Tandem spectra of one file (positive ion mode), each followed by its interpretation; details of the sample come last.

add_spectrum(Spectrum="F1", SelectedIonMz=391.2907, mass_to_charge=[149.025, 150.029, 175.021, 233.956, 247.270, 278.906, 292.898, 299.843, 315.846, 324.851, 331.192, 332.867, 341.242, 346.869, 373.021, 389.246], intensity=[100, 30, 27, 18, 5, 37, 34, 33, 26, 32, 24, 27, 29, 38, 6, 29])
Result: Best ion formula, uncertain: C24H39O4+. A better scan would help confirm this. Much of the strong signal is not assigned to this ion. Observed at 1.4 min.

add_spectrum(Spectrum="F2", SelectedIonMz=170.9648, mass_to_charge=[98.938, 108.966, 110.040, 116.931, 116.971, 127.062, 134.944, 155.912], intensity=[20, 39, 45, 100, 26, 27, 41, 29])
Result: Likely inorganic or metal-containing ion. A better scan would help confirm this. Observed at 1.5 min.

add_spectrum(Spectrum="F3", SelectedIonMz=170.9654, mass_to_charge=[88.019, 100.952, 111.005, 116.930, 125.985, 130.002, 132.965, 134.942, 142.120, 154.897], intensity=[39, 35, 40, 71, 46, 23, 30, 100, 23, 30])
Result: Likely inorganic or metal-containing ion. A better scan would help confirm this. Observed at 2.6 min.

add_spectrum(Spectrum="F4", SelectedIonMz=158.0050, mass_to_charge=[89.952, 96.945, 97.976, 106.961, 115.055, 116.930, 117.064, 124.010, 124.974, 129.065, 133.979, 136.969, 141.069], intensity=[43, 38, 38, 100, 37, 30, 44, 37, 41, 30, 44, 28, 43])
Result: Likely inorganic or metal-containing ion. A better scan would help confirm this. Observed at 2.6 min.

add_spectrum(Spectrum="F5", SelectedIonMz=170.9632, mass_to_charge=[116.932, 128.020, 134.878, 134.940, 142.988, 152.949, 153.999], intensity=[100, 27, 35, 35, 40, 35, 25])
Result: Likely inorganic or metal-containing ion. Observed at 3.0 min.

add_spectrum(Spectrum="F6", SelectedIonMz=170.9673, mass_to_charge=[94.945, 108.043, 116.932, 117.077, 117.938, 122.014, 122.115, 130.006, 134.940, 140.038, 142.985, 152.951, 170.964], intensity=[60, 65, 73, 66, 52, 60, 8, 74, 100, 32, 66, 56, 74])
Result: Likely inorganic or metal-containing ion. A better scan would help confirm this. Observed at 3.0 min.

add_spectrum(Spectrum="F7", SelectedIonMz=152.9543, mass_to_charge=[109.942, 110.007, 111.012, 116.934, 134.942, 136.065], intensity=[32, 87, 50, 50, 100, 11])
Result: Best ion formula, uncertain: C3H6BrO2+. Much of the strong signal is not assigned to this ion. Observed at 3.1 min.

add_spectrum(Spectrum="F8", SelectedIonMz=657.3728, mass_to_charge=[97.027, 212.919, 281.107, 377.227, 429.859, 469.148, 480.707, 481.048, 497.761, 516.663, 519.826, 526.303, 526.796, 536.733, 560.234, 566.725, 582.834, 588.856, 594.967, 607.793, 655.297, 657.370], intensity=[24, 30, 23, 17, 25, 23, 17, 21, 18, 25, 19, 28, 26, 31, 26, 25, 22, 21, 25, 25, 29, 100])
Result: Best ion formula, uncertain: C28H58NaO15+. Another ion of the same compound would help confirm this. Much of the strong signal is not assigned to this ion. Observed at 4.0 min.

add_spectrum(Spectrum="F9", SelectedIonMz=387.2782, mass_to_charge=[112.026, 123.114, 147.116, 159.089, 177.179, 178.121, 184.915, 195.903, 196.123, 205.130, 206.071, 206.128, 213.148, 216.960, 246.888, 273.148, 279.108, 294.180, 330.971, 337.872, 343.832, 347.195], intensity=[7, 7, 8, 7, 7, 37, 7, 10, 7, 100, 8, 7, 8, 7, 9, 7, 7, 8, 8, 8, 8, 7], ion=["", "", "", "", "", "", "", "", "", "C10H18N2NaO+", "", "", "", "", "", "", "", "", "", "", "", ""])
Result: Best ion formula, uncertain: C20H36N4NaO2+. A better scan would help confirm this. Observed at 4.1 min.

add_spectrum(Spectrum="F10", SelectedIonMz=466.3236, mass_to_charge=[55.044, 158.077, 188.153, 199.149, 212.122, 213.164, 223.147, 225.164, 227.177, 241.162, 253.195, 293.219, 318.220, 319.241, 320.240, 337.251, 338.253, 344.219, 402.879, 412.283, 413.286, 419.148], intensity=[16, 20, 16, 32, 21, 35, 23, 21, 33, 20, 25, 25, 15, 66, 34, 100, 45, 15, 19, 73, 44, 15], ion=["", "", "", "C15H19+", "", "C16H21+", "C17H19+", "C17H21+", "C17H23+", "", "C19H25+", "", "C23H28N+", "C24H31+", "", "C24H33O+", "", "", "", "C26H38NO3+", "C23H41O6+", ""])
Result: [M+H]+ of C26H43NO6; probably glycocholic acid, CC(CCC(=O)NCC(=O)O)C1CCC2C3C(O)CC4CC(O)CCC4(C)C3CC(O)C12C or a near isomer. A better scan would help confirm this. Observed at 4.7 min.
Candidates for C26H43NO6 [M+H]+, with the chance of each: glycocholic acid, CC(CCC(=O)NCC(=O)O)C1CCC2C3C(O)CC4CC(O)CCC4(C)C3CC(O)C12C 5%; CC(CCC(=O)NCC(=O)O)C1CCC2C3CC(O)C4(O)CC(O)CCC4(C)C3CCC12C 3%; CC(CCC(=O)NCC(=O)O)C1CCC2C3(O)CCC4CC(O)CCC4(C)C3CC(O)C12C 3%; something else 89%

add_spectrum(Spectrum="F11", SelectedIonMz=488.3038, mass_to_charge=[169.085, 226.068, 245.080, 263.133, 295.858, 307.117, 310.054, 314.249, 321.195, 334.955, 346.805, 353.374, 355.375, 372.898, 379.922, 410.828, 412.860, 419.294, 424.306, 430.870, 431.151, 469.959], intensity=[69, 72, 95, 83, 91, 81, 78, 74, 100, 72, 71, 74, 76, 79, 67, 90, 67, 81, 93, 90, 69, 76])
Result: Best ion formula, uncertain: C26H43NNaO6+. Another ion of the same compound would help confirm this. Observed at 4.7 min.

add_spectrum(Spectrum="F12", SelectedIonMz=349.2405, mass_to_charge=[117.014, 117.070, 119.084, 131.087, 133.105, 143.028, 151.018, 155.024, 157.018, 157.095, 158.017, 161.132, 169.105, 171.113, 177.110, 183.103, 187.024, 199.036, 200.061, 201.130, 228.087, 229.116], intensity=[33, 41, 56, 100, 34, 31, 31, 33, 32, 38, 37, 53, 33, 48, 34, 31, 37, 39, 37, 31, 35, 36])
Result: Best ion formula, uncertain: C21H33O4+. Much of the strong signal is not assigned to this ion. Observed at 5.8 min.

add_spectrum(Spectrum="F13", SelectedIonMz=518.3299, mass_to_charge=[104.108, 107.971, 108.089, 121.097, 145.103, 149.134, 163.147, 184.073, 225.165, 226.092, 232.038, 235.092, 243.063, 246.194, 261.216, 263.240, 267.120, 271.132, 272.133, 279.181, 413.864, 422.983], intensity=[19, 21, 24, 16, 19, 18, 18, 100, 18, 19, 19, 17, 17, 19, 17, 18, 17, 65, 17, 17, 17, 20], ion=["C5H14NO+", "", "", "", "", "C11H17+", "C12H19+", "C5H15NO4P+", "C17H21+", "", "", "", "", "", "", "", "", "", "", "", "", ""])
Result: Best ion formula, uncertain: C26H49NO7P+. A better scan would help confirm this. Observed at 6.1 min.

add_spectrum(Spectrum="F14", SelectedIonMz=568.3483, mass_to_charge=[104.108, 115.080, 117.113, 146.985, 163.192, 173.972, 184.073, 185.072, 185.127, 197.108, 199.038, 217.091, 262.092, 270.245, 291.090, 291.159, 301.151, 362.373, 490.990, 507.241, 519.712, 550.333], intensity=[43, 13, 15, 19, 15, 14, 100, 43, 13, 13, 14, 13, 13, 15, 16, 13, 19, 13, 13, 15, 13, 19], ion=["C5H14NO+", "", "", "C4H4O4P+", "", "", "C5H15NO4P+", "", "", "", "", "", "", "C16H32NO2+", "", "C17H23O4+", "", "", "", "", "", "C30H49NO6P+"])
Result: Tentatively the lipid LPC 22:6 (C30H50NO7P, [M+H]+). A better scan would help confirm this. Observed at 6.3 min.

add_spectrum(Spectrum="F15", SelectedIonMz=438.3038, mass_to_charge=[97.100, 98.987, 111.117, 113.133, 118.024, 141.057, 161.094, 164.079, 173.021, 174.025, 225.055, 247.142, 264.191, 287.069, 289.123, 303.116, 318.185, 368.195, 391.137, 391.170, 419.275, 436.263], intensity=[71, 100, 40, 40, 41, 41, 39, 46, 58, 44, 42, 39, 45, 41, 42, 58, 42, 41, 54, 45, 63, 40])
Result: Best ion formula, uncertain: C21H45NO6P+. A better scan would help confirm this. Observed at 6.4 min.

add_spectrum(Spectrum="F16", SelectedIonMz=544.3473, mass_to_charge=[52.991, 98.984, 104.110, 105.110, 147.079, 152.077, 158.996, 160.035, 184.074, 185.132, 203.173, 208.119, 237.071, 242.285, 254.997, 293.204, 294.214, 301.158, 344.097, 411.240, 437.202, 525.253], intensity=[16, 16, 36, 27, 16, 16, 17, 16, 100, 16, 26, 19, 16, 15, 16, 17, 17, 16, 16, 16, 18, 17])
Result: Best ion formula, uncertain: C28H51NO7P+. A better scan would help confirm this. Observed at 6.5 min.

add_spectrum(Spectrum="F17", SelectedIonMz=590.4349, mass_to_charge=[133.085, 147.082, 149.090, 190.242, 217.159, 233.116, 247.203, 265.146, 265.195, 273.223, 283.096, 289.258, 292.232, 301.145, 302.146, 311.261, 334.136, 348.843, 385.115, 447.265, 517.356, 590.437], intensity=[100, 47, 36, 42, 35, 35, 48, 35, 36, 45, 39, 36, 47, 42, 47, 35, 35, 37, 35, 57, 35, 35], ion=["", "C10H11O+", "", "", "C15H21O+", "C14H17O3+", "C17H27O+", "", "C20H25+", "C19H29O+", "", "", "", "C18H21O4+", "C10H24NO9+", "", "", "", "", "", "", ""])
Result: Best ion formula, uncertain: C31H60NO9+. A better scan would help confirm this. Observed at 7.1 min.

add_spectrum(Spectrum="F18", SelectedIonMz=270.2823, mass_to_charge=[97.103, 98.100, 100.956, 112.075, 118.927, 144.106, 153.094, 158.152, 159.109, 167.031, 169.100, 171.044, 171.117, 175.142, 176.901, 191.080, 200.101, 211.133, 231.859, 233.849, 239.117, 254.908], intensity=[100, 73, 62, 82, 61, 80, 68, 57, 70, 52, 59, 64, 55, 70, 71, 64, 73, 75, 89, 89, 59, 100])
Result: Best ion formula, uncertain: C17H36NO+. A better scan would help confirm this. Much of the strong signal is not assigned to this ion. Observed at 8.9 min.

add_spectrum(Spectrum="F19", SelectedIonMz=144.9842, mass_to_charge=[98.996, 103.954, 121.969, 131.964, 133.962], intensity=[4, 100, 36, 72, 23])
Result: Likely inorganic or metal-containing ion. Observed at 9.8 min.

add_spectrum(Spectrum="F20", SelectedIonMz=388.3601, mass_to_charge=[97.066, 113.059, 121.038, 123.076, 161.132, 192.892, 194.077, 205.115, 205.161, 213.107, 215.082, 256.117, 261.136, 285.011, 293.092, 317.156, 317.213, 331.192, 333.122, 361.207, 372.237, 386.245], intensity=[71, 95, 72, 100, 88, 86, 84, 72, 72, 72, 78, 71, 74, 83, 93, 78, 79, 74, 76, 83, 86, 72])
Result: Best ion formula, uncertain: C24H47NNaO+. Another ion of the same compound would help confirm this. Much of the strong signal is not assigned to this ion. Observed at 10.0 min.

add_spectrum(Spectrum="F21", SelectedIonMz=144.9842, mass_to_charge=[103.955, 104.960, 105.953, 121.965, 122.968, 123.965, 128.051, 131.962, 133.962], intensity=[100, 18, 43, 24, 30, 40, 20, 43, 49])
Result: Best ion formula, uncertain: C5H2N2NaS+. This spectrum alone may not be enough to confirm it. Much of the strong signal is not assigned to this ion. Observed at 11.4 min.

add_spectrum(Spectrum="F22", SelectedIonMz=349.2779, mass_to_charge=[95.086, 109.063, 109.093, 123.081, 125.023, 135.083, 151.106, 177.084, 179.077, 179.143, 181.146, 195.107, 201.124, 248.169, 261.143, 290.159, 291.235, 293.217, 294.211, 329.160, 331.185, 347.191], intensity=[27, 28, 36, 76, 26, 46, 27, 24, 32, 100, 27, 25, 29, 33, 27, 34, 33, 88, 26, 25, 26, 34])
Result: Best ion formula, uncertain: C22H37O3+. A better scan would help confirm this. Much of the strong signal is not assigned to this ion. Observed at 11.8 min.

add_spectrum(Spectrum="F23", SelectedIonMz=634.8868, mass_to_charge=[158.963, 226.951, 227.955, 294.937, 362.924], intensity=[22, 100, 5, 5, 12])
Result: Likely inorganic or metal-containing ion. Observed at 13.2 min.

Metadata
Listed for the study as a whole: Acropora, Porites
Acquired on: maXis
Run details: setting: Malden island; extract: 70% methanol; material: coral or algae tissue disc; method: maXis qTOF positive mode; transect sample: B
Dataset: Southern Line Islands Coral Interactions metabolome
